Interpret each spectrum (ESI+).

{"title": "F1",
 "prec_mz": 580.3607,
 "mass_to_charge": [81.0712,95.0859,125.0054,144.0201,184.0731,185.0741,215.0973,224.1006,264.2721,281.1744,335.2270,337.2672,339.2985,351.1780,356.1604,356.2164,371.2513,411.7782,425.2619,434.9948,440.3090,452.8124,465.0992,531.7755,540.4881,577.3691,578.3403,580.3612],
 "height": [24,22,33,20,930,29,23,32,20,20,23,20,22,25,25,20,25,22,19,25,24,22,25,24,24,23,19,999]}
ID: Ion formula probably C28H55NO9P+. Class: Glycerophospholipids. Estimated probability 0.80. Retention 524 s.
Peak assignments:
184.0731 C5H15NO4P+
580.3612 C28H55NO9P+ precursor

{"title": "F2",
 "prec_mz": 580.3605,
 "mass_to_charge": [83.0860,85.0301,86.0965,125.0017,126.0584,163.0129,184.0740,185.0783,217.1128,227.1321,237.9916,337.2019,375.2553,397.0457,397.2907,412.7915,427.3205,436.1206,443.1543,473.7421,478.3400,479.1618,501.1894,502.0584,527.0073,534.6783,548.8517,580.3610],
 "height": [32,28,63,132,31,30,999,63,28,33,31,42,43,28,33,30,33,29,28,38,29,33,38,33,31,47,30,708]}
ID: Likely the lipid PC 20:1;O (C28H54NO9P, [M+H]+). Estimated probability 0.75. Retention 522 s.
Peak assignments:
86.0965 C5H12N+
184.0740 C5H15NO4P+
580.3610 C28H55NO9P+ precursor

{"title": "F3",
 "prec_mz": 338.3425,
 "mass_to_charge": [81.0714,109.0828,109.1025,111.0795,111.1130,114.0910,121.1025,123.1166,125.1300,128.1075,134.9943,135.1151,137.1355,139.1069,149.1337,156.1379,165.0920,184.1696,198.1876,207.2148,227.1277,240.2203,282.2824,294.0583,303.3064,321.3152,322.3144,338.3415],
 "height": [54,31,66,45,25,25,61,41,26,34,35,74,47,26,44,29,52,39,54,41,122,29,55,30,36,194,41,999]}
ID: Tentatively the lipid FA 22:1 amide (C22H43NO, [M+H]+). Retention 518 s.

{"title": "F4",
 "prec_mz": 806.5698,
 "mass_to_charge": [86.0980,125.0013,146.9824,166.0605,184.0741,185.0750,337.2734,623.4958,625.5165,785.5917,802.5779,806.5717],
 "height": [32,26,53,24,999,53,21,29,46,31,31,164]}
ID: Tentatively the lipid PC 38:6 (C46H80NO8P, [M+H]+). A better scan would help confirm this. Estimated probability 0.69. Retention 526 s.
Peak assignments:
184.0741 C5H15NO4P+
806.5717 C46H81NO8P+ precursor

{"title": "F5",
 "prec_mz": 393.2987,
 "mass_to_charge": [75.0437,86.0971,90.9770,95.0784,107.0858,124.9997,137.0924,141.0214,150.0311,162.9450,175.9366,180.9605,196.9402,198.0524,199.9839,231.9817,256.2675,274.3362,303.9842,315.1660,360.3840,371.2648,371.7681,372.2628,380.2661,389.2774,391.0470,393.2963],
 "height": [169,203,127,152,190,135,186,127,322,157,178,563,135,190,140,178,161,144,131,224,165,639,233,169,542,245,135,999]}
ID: Formula: undetermined. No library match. Retention 531 s.

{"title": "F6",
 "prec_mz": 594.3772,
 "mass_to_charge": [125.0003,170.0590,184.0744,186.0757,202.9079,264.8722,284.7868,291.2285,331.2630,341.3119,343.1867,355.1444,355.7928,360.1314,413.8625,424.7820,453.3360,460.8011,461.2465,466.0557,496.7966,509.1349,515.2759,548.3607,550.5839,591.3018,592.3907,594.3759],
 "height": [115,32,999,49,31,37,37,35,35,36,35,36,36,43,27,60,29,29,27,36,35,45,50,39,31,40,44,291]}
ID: Ion formula probably C29H57NO9P+. Retention 529 s.

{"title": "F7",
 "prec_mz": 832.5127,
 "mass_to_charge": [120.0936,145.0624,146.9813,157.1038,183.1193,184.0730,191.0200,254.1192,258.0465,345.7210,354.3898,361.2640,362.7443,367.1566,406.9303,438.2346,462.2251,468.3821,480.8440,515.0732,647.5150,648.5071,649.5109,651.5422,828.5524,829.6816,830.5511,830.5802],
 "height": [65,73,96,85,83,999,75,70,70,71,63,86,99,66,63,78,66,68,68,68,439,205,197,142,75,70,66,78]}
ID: Ion C46H75NO10P+, likely [M+H]+ of C46H74NO10P; structure open. Class: Glycerophospholipids. Estimated probability 0.75. Retention 529 s.
Peak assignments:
184.0730 C5H15NO4P+
462.2251 C21H37NO8P+
647.5150 C40H72O4P+ (loss of C6H3NO6)

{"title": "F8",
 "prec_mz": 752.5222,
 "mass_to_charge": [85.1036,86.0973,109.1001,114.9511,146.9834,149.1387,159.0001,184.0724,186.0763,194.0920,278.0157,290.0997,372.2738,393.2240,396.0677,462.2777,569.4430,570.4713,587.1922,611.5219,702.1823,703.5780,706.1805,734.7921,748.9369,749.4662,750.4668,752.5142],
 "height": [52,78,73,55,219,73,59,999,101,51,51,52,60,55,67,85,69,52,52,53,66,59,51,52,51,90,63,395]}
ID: Likely the lipid PC 34:5 (C42H74NO8P, [M+H]+). Estimated probability 0.89. Retention 539 s.
Peak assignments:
86.0973 C5H12N+
146.9834 C4H4O4P+
184.0724 C5H15NO4P+
290.0997 C8H21NO8P+
372.2738 C20H38NO5+
462.2777 C26H41NO4P+
752.5142 C42H75NO8P+ precursor

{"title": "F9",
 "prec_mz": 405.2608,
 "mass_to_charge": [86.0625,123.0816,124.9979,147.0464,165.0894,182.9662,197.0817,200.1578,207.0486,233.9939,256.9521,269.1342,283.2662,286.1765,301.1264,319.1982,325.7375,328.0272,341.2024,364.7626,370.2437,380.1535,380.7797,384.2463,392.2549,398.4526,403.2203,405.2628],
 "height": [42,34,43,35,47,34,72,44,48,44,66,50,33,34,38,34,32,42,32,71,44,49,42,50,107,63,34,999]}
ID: Ion formula probably C22H38NaO5+. Another ion of the same compound would help confirm this. Retention 520 s.

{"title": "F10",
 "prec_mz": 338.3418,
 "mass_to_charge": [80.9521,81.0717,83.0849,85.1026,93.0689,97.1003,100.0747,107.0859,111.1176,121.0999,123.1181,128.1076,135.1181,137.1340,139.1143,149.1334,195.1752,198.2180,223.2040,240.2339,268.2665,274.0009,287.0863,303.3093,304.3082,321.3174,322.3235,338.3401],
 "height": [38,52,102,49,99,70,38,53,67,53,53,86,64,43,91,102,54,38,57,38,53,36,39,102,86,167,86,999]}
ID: Composition C22H44NO+; not identified further. Retention 519 s.

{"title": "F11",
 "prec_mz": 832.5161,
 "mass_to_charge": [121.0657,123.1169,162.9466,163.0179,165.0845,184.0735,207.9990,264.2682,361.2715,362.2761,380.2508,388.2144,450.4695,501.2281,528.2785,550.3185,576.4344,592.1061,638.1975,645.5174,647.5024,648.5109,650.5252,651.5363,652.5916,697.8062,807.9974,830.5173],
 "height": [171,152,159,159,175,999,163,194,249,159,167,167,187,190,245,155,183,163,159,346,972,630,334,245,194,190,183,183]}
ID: Ion formula probably C46H75NO10P+. A better scan would help confirm this. Estimated probability 0.73. Retention 528 s.
Peak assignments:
121.0657 C8H9O+
123.1169 C9H15+
184.0735 C5H15NO4P+
264.2682 C18H34N+
388.2144 C23H33O3P+•
501.2281 C27H36NO6P+•
550.3185 C33H44NO6+
648.5109 C39H71NO4P+ (loss of C7H4O6)
651.5363 C43H71O4+ (loss of C3H4NO6P)

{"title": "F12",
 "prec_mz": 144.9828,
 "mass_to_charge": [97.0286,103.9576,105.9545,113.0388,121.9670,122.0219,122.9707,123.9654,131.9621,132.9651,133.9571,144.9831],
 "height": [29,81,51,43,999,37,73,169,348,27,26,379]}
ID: Reads as inorganic or metal-containing ion. A better scan would help confirm this. Estimated probability 0.74. Retention 522 s.

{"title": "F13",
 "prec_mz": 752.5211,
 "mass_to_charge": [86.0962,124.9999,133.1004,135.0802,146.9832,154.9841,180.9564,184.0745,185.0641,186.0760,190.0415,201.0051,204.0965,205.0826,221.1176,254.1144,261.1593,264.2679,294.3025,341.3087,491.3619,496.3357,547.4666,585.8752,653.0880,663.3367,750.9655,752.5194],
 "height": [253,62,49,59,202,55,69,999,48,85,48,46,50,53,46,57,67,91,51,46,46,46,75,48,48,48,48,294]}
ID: Ion formula probably C42H75NO8P+. Retention 536 s.

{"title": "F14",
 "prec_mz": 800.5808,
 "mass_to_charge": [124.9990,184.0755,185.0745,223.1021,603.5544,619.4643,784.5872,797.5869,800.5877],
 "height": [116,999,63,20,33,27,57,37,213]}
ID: Likely the lipid PC 36:3;O (C44H82NO9P, [M+H]+). Estimated probability 0.81. Retention 531 s.
Peak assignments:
124.9990 C2H6O4P+
184.0755 C12H10NO+
800.5877 C44H83NO9P+ precursor

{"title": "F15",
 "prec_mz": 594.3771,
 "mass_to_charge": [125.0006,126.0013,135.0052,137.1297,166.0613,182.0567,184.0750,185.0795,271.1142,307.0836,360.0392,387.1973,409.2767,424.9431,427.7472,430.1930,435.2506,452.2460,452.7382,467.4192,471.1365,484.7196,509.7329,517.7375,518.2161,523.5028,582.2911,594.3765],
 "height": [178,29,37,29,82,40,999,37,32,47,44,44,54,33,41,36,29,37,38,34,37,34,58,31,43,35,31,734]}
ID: Likely the lipid PC 21:1;O (C29H56NO9P, [M+H]+). Estimated probability 0.74. Retention 530 s.
Peak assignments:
125.0006 C2H6O4P+
182.0567 C5H13NO4P+
184.0750 C12H10NO+
594.3765 C29H57NO9P+ precursor

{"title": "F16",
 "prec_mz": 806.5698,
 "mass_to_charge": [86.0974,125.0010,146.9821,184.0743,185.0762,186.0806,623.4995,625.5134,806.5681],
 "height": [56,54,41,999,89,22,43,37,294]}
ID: Composition C46H81NO8P+; not identified further. A better scan would help confirm this. Retention 537 s.

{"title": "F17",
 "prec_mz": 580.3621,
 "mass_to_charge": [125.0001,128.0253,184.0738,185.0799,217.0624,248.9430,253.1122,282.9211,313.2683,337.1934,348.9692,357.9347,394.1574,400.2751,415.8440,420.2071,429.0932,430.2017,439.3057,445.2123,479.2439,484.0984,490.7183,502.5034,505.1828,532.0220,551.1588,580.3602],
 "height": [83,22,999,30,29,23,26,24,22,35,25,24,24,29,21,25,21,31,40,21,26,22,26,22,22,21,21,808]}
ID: Ion formula probably C28H55NO9P+. Class: Glycerophospholipids. Estimated probability 0.82. Retention 523 s.
Peak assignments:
125.0001 C2H6O4P+
184.0738 C5H15NO4P+
439.3057 C25H43O6+ (loss of C3H12NO3P)
580.3602 C28H55NO9P+ precursor

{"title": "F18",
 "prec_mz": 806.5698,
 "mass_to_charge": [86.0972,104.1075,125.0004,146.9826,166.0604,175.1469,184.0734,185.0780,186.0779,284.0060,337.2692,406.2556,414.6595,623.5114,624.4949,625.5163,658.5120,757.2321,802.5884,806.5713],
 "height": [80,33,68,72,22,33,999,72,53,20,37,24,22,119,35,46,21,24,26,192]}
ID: Likely the lipid PC 38:6 (C46H80NO8P, [M+H]+). Estimated probability 0.75. Retention 525 s.
Peak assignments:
86.0972 C5H12N+
125.0004 C2H6O4P+
184.0734 C5H15NO4P+
806.5713 C46H81NO8P+ precursor

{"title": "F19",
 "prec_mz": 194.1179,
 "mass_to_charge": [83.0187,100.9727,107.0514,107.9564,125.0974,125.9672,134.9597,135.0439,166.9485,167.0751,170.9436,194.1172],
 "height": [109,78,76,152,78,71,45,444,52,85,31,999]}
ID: Ion formula probably C11H16NO2+. Retention 531 s.

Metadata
Instrument: maXis 4G
Run type: blank
Title: Nobel twin study blood plasma
Tags: blood, serum, twins, NAFLD, Cirrhosis
